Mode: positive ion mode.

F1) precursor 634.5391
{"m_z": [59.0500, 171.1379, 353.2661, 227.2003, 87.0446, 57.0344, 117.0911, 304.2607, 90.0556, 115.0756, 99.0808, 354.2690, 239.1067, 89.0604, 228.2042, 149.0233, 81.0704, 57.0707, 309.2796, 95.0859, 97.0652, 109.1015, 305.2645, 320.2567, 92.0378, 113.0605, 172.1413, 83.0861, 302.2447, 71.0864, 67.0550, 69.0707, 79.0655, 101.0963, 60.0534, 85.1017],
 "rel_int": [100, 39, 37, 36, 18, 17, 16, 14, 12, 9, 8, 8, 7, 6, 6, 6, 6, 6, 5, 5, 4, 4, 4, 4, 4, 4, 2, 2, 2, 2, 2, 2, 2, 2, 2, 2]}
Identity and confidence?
Fragments with one fitting formula: 115.0756 C6H11O2+, 99.0808 C6H11O+, 90.0556 C3H8NO2+, 89.0604 C4H9O2+, 87.0446 C4H7O2+, 81.0704 C6H9+, 59.0500 C3H7O+. RT = 2215 s

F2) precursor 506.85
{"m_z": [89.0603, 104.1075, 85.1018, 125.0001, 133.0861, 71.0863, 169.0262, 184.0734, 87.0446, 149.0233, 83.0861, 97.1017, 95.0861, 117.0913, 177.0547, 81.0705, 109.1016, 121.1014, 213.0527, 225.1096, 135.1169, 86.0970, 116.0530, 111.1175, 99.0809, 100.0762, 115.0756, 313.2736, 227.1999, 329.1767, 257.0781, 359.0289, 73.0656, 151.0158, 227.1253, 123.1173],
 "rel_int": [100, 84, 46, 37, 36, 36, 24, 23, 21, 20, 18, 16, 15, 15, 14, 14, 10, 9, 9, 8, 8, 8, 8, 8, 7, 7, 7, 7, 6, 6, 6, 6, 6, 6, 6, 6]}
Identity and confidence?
Fragments with one fitting formula: 135.1169 C10H15+, 123.1173 C9H15+, 121.1014 C9H13+, 117.0913 C6H13O2+, 115.0756 C6H11O2+, 111.1175 C8H15+, 109.1016 C8H13+, 104.1075 C5H14NO+, 100.0762 C5H10NO+, 99.0809 C6H11O+, 97.1017 C7H13+, 95.0861 C7H11+, 89.0603 C4H9O2+, 87.0446 C4H7O2+, 86.0970 C5H12N+, 85.1018 C6H13+, 83.0861 C6H11+, 81.0705 C6H9+, 73.0656 C4H9O+, 71.0863 C5H11+. RT = 2214 s

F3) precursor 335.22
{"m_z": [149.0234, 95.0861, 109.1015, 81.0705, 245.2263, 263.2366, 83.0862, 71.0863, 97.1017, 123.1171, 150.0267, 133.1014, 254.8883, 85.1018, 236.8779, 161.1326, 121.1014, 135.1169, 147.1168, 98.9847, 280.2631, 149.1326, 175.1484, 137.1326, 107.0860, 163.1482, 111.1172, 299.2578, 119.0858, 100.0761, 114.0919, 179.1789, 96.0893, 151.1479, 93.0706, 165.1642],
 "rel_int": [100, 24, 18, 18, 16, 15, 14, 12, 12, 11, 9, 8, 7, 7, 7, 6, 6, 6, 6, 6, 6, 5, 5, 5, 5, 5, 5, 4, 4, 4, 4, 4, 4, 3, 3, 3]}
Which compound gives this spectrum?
Fragments with one fitting formula: 161.1326 C12H17+, 149.1326 C11H17+, 135.1169 C10H15+, 123.1171 C9H15+, 121.1014 C9H13+, 109.1015 C8H13+, 97.1017 C7H13+, 95.0861 C7H11+, 85.1018 C6H13+, 83.0862 C6H11+, 81.0705 C6H9+, 71.0863 C5H11+. RT = 2216 s

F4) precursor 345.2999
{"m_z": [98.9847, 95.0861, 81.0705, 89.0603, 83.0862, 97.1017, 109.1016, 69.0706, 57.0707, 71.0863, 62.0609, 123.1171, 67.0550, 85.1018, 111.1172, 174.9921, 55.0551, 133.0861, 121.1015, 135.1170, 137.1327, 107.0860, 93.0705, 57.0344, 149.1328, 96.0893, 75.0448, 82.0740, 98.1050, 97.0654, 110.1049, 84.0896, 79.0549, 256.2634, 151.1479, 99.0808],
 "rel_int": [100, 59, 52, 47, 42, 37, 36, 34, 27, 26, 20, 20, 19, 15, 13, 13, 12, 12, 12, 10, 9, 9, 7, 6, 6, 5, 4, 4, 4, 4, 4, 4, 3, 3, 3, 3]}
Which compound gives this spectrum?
Fragments with one fitting formula: 137.1327 C10H17+, 135.1170 C10H15+, 123.1171 C9H15+, 121.1015 C9H13+, 111.1172 C8H15+, 109.1016 C8H13+, 107.0860 C8H11+, 97.1017 C7H13+, 95.0861 C7H11+, 93.0705 C7H9+, 89.0603 C4H9O2+, 85.1018 C6H13+, 83.0862 C6H11+, 81.0705 C6H9+, 71.0863 C5H11+, 69.0706 C5H9+, 67.0550 C5H7+, 62.0609 C2H8NO+. RT = 2217 s

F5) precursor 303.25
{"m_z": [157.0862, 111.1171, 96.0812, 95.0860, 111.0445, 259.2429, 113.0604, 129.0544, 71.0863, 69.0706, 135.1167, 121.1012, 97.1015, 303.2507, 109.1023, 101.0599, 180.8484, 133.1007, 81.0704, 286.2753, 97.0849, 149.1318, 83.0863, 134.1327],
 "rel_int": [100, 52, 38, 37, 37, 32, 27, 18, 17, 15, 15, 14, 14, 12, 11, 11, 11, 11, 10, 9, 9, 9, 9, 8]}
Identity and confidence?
Fragments with one fitting formula: 101.0599 C5H9O2+, 97.1015 C7H13+, 96.0812 C6H10N+, 95.0860 C7H11+, 83.0863 C6H11+, 81.0704 C6H9+, 71.0863 C5H11+, 69.0706 C5H9+. RT = 2216 s

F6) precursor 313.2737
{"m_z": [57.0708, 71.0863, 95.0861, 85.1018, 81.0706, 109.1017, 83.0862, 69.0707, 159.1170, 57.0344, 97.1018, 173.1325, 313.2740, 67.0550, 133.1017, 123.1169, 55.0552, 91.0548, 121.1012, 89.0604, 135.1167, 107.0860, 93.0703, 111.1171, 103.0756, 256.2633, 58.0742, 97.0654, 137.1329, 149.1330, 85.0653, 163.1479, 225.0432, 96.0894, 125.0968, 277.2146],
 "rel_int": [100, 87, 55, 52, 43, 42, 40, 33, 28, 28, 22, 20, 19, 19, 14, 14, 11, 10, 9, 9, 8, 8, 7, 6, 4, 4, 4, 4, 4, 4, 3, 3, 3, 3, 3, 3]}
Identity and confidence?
Fragments with one fitting formula: 123.1169 C9H15+, 111.1171 C8H15+, 109.1017 C8H13+, 107.0860 C8H11+, 97.1018 C7H13+, 95.0861 C7H11+, 93.0703 C7H9+, 91.0548 C7H7+, 89.0604 C4H9O2+, 85.1018 C6H13+, 83.0862 C6H11+, 81.0706 C6H9+, 71.0863 C5H11+, 69.0707 C5H9+, 67.0550 C5H7+. RT = 2219 s

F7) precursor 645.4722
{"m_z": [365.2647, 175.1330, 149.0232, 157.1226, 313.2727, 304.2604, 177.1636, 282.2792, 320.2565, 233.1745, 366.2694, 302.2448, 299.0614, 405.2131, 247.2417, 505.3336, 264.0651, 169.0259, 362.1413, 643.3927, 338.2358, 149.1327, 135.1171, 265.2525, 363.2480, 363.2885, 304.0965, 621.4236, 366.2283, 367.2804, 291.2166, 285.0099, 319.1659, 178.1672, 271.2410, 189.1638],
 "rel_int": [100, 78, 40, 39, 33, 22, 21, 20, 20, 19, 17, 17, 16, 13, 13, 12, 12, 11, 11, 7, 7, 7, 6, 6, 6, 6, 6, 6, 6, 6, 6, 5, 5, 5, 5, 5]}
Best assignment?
Fragments with one fitting formula: 157.1226 C9H17O2+, 149.1327 C11H17+, 135.1171 C10H15+. RT = 2218 s

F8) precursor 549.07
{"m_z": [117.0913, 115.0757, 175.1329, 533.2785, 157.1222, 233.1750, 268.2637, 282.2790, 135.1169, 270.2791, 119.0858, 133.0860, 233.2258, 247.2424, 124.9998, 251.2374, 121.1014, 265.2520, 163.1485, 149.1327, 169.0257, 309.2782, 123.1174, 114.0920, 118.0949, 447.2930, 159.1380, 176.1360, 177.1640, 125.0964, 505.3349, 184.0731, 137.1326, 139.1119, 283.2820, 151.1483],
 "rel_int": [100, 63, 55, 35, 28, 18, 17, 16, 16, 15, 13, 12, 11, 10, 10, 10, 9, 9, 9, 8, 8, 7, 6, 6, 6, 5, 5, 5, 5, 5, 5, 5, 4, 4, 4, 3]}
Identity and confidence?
Fragments with one fitting formula: 169.0257 C6H5N2O4+, 163.1485 C12H19+, 149.1327 C11H17+, 135.1169 C10H15+, 123.1174 C9H15+, 121.1014 C9H13+, 119.0858 C9H11+, 117.0913 C6H13O2+, 115.0757 C6H11O2+, 114.0920 C6H12NO+. RT = 2215 s

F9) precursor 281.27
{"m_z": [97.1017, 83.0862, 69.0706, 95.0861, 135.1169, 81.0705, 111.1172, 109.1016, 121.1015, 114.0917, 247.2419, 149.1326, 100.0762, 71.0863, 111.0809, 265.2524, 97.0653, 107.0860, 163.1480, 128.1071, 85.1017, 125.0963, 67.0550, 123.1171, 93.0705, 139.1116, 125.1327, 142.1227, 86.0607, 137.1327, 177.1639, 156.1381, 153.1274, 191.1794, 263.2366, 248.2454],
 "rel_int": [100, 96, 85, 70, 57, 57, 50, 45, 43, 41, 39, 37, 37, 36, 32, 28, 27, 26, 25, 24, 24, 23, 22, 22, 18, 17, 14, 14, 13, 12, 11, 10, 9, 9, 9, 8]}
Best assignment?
Fragments with one fitting formula: 81.0705 C6H9+, 71.0863 C5H11+, 69.0706 C5H9+, 67.0550 C5H7+. RT = 2218 s

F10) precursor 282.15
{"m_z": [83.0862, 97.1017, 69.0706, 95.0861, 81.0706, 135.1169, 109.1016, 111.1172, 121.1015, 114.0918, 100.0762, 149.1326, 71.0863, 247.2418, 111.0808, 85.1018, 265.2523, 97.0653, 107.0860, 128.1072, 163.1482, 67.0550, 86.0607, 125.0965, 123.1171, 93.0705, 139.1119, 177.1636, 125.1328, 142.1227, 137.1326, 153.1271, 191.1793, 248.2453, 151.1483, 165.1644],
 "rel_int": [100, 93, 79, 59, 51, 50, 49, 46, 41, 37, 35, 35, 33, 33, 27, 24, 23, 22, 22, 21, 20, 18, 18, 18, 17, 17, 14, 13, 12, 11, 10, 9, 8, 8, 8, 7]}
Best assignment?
Fragments with one fitting formula: 149.1326 C11H17+, 135.1169 C10H15+, 128.1072 C7H14NO+, 125.1328 C9H17+, 123.1171 C9H15+, 121.1015 C9H13+, 114.0918 C6H12NO+, 111.1172 C8H15+, 111.0808 C7H11O+, 109.1016 C8H13+, 107.0860 C8H11+, 100.0762 C5H10NO+, 97.1017 C7H13+, 97.0653 C6H9O+, 95.0861 C7H11+, 93.0705 C7H9+, 86.0607 C4H8NO+, 85.1018 C6H13+, 83.0862 C6H11+, 81.0706 C6H9+, 71.0863 C5H11+, 69.0706 C5H9+, 67.0550 C5H7+. RT = 2214 s

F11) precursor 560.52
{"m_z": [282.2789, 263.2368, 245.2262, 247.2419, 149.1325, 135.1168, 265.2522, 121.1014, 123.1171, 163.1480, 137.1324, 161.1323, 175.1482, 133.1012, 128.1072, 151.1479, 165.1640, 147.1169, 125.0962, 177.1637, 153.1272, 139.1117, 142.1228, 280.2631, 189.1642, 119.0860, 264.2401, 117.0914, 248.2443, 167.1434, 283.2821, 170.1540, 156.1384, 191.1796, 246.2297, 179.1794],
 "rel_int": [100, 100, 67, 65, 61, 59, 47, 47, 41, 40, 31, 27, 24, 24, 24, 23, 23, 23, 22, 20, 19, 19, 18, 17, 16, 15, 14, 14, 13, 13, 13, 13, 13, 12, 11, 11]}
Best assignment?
Fragments with one fitting formula: 167.1434 C11H19O+, 165.1640 C12H21+, 147.1169 C11H15+, 135.1168 C10H15+, 128.1072 C7H14NO+, 123.1171 C9H15+, 121.1014 C9H13+, 119.0860 C9H11+, 117.0914 C6H13O2+. RT = 2218 s

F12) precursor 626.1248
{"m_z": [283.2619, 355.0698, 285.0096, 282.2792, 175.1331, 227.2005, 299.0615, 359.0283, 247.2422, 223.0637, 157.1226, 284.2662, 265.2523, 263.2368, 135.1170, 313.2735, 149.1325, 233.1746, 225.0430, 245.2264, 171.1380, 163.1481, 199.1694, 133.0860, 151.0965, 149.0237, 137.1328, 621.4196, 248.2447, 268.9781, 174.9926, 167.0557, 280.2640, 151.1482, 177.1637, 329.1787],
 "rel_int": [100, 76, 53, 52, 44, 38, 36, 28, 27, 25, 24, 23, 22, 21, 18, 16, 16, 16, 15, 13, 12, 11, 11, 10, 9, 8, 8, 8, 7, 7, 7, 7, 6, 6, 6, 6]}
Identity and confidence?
Reads as siloxane background ion. RT = 2219 s

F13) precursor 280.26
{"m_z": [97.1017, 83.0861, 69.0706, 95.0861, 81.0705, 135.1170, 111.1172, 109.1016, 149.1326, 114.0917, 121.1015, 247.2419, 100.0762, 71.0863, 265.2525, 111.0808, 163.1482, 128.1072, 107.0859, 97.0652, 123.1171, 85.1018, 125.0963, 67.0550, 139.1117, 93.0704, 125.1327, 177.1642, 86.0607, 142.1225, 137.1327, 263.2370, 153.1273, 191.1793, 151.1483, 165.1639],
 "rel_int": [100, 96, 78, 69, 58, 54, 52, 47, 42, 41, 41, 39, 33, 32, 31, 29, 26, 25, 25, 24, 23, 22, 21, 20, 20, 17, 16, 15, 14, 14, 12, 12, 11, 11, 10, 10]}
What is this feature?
Fragments with one fitting formula: 85.1018 C6H13+, 71.0863 C5H11+, 69.0706 C5H9+, 67.0550 C5H7+. RT = 2218 s

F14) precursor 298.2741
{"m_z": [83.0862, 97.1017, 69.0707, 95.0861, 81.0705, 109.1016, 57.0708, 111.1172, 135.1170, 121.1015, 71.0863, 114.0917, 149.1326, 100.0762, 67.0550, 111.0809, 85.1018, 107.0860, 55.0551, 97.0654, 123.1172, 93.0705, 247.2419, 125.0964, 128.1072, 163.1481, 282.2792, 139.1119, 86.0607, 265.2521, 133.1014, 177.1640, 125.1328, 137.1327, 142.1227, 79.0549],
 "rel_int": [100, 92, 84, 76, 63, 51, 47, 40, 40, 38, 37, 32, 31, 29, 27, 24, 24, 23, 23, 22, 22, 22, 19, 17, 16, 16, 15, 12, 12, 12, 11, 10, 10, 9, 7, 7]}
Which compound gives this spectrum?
Fragments with one fitting formula: 137.1327 C10H17+, 128.1072 C7H14NO+, 125.1328 C9H17+, 125.0964 C8H13O+, 123.1172 C9H15+, 114.0917 C6H12NO+, 111.1172 C8H15+, 111.0809 C7H11O+, 109.1016 C8H13+, 100.0762 C5H10NO+, 97.1017 C7H13+, 97.0654 C6H9O+, 95.0861 C7H11+, 93.0705 C7H9+, 86.0607 C4H8NO+, 85.1018 C6H13+, 83.0862 C6H11+, 81.0705 C6H9+, 79.0549 C6H7+, 71.0863 C5H11+, 69.0707 C5H9+, 67.0550 C5H7+. RT = 2217 s

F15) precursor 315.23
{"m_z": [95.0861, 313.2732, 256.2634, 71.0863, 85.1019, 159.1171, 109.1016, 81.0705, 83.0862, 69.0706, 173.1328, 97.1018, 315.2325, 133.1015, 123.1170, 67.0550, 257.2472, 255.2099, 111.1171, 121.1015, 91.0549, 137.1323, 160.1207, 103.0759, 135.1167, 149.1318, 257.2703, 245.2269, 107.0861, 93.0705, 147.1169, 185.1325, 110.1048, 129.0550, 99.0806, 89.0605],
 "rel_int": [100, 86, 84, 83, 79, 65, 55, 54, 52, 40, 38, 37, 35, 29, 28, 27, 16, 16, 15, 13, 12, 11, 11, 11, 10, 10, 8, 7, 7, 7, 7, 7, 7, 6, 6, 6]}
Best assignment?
Fragments with one fitting formula: 147.1169 C11H15+, 129.0550 C6H9O3+, 123.1170 C9H15+, 121.1015 C9H13+, 111.1171 C8H15+, 109.1016 C8H13+, 107.0861 C8H11+, 103.0759 C5H11O2+, 99.0806 C6H11O+, 97.1018 C7H13+, 95.0861 C7H11+, 93.0705 C7H9+, 91.0549 C7H7+, 89.0605 C4H9O2+, 85.1019 C6H13+, 83.0862 C6H11+, 81.0705 C6H9+, 71.0863 C5H11+, 69.0706 C5H9+, 67.0550 C5H7+. RT = 2214 s

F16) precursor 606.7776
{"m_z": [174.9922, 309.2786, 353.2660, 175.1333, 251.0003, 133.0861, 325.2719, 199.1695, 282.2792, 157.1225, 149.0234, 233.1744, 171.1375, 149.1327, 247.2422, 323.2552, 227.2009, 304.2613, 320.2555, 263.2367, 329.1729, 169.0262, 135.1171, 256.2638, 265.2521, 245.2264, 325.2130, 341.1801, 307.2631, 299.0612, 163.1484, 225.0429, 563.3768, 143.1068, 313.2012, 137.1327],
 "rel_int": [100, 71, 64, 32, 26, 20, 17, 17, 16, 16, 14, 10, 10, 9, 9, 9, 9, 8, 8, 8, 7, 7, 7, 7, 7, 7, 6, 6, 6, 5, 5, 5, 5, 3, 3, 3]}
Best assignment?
Fragments with one fitting formula: 163.1484 C12H19+, 149.1327 C11H17+, 135.1171 C10H15+. RT = 2219 s

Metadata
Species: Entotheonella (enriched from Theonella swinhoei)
Mass spectrometer: Q Exactive
Title: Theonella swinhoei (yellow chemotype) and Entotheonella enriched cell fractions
